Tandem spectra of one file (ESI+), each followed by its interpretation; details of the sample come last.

{"title": 1, "pepmass": 227.1761, "peaks": {"98.086": 3, "108.061": 14, "114.093": [100, "C6H12NO+"], "114.138": 3, "115.931": 6, "116.064": 4, "116.089": 9, "120.953": 10, "134.940": 9, "138.966": 13, "148.942": 8, "166.962": 9, "184.972": 11, "205.899": 8}}
Call: Ion formula C12H23N2O2+; adduct and structure open. A better scan would help confirm this. RT = 2.6 min

{"title": 2, "pepmass": 249.1593, "peaks": {"66.957": 17, "101.109": [19, "C5H13N2+"], "104.052": 16, "110.033": 14, "134.056": [15, "C6H9NNaO+"], "134.942": 7, "136.075": 100, "136.924": 8, "137.077": 15, "154.082": [12, "C6H13NNaO2+ (loss of C6H9N)"], "158.062": 10, "165.024": 12, "195.240": 5, "196.128": 3, "202.079": 14, "203.911": 14, "225.003": 8, "234.936": 9}}
Call: Ion formula C12H22N2NaO2+; adduct and structure open. A better scan would help confirm this. RT = 2.6 min

{"title": 3, "pepmass": 485.3609, "peaks": {"102.091": [94, "C5H12NO+"], "104.096": 49, "109.143": 39, "123.117": [49, "C9H15+"], "128.103": 63, "132.006": 41, "184.170": [69, "C11H22NO+"], "202.103": 73, "204.087": [37, "C8H14NO5+"], "204.110": 41, "277.880": 37, "295.195": 40, "302.194": [66, "C15H28NO5+"], "302.217": 51, "354.868": 38, "372.028": 37, "378.881": 50, "485.362": [100, "precursor"]}}
Call: Tentatively CC1(C)CC(OC(=O)CCC(=O)OC2CC(C)(C)N(CCO)C(C)(C)C2)CC(C)(C)N1CCO (C26H48N2O6, [M+H]+). A better scan would help confirm this. RT = 2.8 min.
Chance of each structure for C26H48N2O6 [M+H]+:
  CC1(C)CC(OC(=O)CCC(=O)OC2CC(C)(C)N(CCO)C(C)(C)C2)CC(C)(C)N1CCO: 56%
  CCON1C(C)(C)CC(OC(=O)CCC(=O)OC2CC(C)(C)N(OCC)C(C)(C)C2)CC1(C)C: 3%
  not listed: 41%

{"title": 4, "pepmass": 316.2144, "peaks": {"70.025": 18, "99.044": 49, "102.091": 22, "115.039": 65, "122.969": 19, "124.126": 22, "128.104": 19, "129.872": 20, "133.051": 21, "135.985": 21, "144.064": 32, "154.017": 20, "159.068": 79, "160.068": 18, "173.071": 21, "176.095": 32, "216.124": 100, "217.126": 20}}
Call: Tentative composition C16H30NO5+. Some main peaks are unassigned, so the spectrum may be mixed. RT = 2.9 min

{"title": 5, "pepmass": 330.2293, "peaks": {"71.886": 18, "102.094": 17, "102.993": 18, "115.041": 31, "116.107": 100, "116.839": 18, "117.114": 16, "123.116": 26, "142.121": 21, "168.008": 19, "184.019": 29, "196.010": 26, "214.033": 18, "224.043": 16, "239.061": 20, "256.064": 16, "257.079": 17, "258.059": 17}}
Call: Ion formula C17H32NO5+; adduct and structure open. A better scan would help confirm this. Some main peaks are unassigned, so the spectrum may be mixed. RT = 3.1 min

{"title": 6, "pepmass": 416.2297, "peaks": {"100.051": 11, "102.093": [26, "C5H12NO+"], "115.041": 31, "121.102": [14, "C9H13+"], "123.119": 15, "124.119": 11, "127.102": 12, "127.917": 10, "145.048": [46, "C6H9O4+"], "149.022": [12, "C8H5O3+"], "159.064": [19, "C7H11O4+"], "160.068": 12, "162.074": [11, "C6H12NO4+"], "202.065": [12, "C15H8N+"], "202.107": [100, "C9H16NO4+"], "216.122": [36, "C10H18NO4+"], "228.121": [21, "C11H18NO4+"], "359.253": 11}}
Call: Likely formula C20H33NO8 ([M+H]+, ion C20H34NO8+). A better scan would help confirm this. RT = 3.2 min.
Chance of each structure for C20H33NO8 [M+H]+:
  COC(=O)CCC(=O)OCCN1C(C)(C)CC(OC(=O)CCC(=O)O)CC1(C)C (in silico): 14%
  not listed: 86%

{"title": 7, "pepmass": 334.1804, "peaks": {"61.059": 10, "77.951": 12, "94.994": 11, "110.092": 10, "115.040": 9, "120.058": 100, "120.088": 8, "121.060": 22, "122.053": 23, "123.113": 15, "124.123": 9, "132.984": 8, "146.071": 9, "148.073": [8, "C7H11NNaO+"], "161.074": 10, "166.076": 11, "182.211": 8, "242.947": 8}}
Call: [M+Na]+ of C20H25NO2; a weak lead is Adiphenine, CCN(CC)CCOC(=O)C(c1ccccc1)c1ccccc1 or something close to it. Another ion of the same compound would help confirm this. RT = 3.2 min

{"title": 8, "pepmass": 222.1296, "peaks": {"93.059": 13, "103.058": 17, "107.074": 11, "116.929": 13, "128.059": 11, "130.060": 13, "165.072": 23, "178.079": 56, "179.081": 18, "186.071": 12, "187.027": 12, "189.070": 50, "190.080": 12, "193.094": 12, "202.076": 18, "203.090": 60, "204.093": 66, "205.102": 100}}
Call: Tentative composition C16H16N+. A better scan would help confirm this. Some main peaks are unassigned, so the spectrum may be mixed. RT = 3.3 min

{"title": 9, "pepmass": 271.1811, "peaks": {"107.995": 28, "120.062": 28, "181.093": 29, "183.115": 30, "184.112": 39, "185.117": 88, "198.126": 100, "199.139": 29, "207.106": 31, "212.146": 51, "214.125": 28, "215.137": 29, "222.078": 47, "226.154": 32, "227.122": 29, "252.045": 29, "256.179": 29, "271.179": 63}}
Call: Tentative composition C17H23N2O+. A better scan would help confirm this. Some main peaks are unassigned, so the spectrum may be mixed. RT = 3.4 min

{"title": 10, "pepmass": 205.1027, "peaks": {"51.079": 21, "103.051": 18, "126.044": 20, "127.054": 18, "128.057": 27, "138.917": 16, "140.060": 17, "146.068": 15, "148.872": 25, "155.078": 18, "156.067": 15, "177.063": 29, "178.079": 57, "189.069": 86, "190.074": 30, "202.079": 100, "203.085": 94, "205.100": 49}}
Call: Tentative composition C16H13+. A better scan would help confirm this. RT = 3.4 min

{"title": 11, "pepmass": 430.2457, "peaks": {"54.070": 10, "99.044": [69, "C5H7O2+"], "102.092": [25, "C5H12NO+"], "115.039": [36, "C5H7O3+ (piece *C(=O)CCC(=O)OC)"], "115.066": 12, "123.115": [17, "C9H15+"], "126.060": 10, "142.053": 10, "159.064": [100, "C7H11O4+ (piece *CCOC(=O)CCC(=O)OC)"], "160.067": 9, "195.107": 11, "216.123": [91, "C10H18NO4+"], "217.126": 20, "218.128": 13, "219.166": 10, "242.137": [15, "C12H20NO4+"], "290.875": 9, "324.223": 10}}
Call: Likely COC(=O)CCC(=O)OCCN1C(C)(C)CC(OC(=O)CCC(=O)OC)CC1(C)C (C21H35NO8, [M+H]+). RT = 3.4 min.
Chance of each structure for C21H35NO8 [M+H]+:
  COC(=O)CCC(=O)OCCN1C(C)(C)CC(OC(=O)CCC(=O)OC)CC1(C)C: 73%
  not listed: 27%

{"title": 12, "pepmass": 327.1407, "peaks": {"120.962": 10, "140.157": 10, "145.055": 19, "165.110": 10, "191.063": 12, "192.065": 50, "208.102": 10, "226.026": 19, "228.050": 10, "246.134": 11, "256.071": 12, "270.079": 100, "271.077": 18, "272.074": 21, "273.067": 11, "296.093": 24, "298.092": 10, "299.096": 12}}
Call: Tentatively Clozapine, CN1CCN(C2=Nc3cc(Cl)ccc3Nc3ccccc32)CC1 (C18H19ClN4, [M+H]+). Some main peaks are unassigned, so the spectrum may be mixed. RT = 3.6 min

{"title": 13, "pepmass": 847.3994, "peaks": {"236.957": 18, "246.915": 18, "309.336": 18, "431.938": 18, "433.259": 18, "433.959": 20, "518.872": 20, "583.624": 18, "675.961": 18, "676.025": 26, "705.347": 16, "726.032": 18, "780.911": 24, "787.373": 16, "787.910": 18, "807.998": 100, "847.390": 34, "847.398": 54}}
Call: Tentative composition C46H56N4NaO10+. Another ion of the same compound would help confirm this. Some main peaks are unassigned, so the spectrum may be mixed. RT = 3.8 min

{"title": 14, "pepmass": 387.2751, "peaks": {"48.055": 11, "52.980": 10, "93.074": 9, "102.100": 13, "147.914": 9, "165.940": 9, "167.083": 8, "174.151": 17, "178.119": [36, "C9H17NNaO+"], "179.124": 18, "189.126": 10, "205.131": 100, "206.135": 23, "256.829": 11, "288.869": 9, "329.173": 9, "339.017": 10, "345.205": 10}}
Call: Ion formula C20H36N4NaO2+; adduct and structure open. A better scan would help confirm this. RT = 3.8 min

{"title": 15, "pepmass": 272.2025, "peaks": {"93.074": 14, "121.061": 16, "135.079": [22, "C9H11O+"], "145.069": 23, "147.079": [26, "C10H11O+"], "148.086": 16, "159.078": [26, "C11H11O+"], "171.080": [40, "C12H11O+"], "173.095": [28, "C12H13O+ (loss of C6H13N)"], "174.104": 28, "174.929": 16, "198.105": 23, "198.130": 25, "213.129": [64, "C15H17O+ (loss of C3H9N)"], "215.143": [100, "C15H19O+ (loss of C3H7N)"], "219.075": 14, "241.157": [15, "C17H21O+ (loss of CH5N)"], "272.203": [91, "precursor"]}}
Call: Likely Dextromethorphan, COc1ccc2c(c1)C13CCCCC1C(C2)N(C)CC3 (C18H25NO, [M+H]+). Likely class: Morphinans. RT = 3.8 min.
Chance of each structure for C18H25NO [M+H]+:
  Dextromethorphan, COc1ccc2c(c1)C13CCCCC1C(C2)N(C)CC3: 77%
  not listed: 23%

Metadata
Acquired on: maXis
Extract: methanol
Dose: 10 µM
Run type: standard
Project: NIH Pharmacologically Active Library
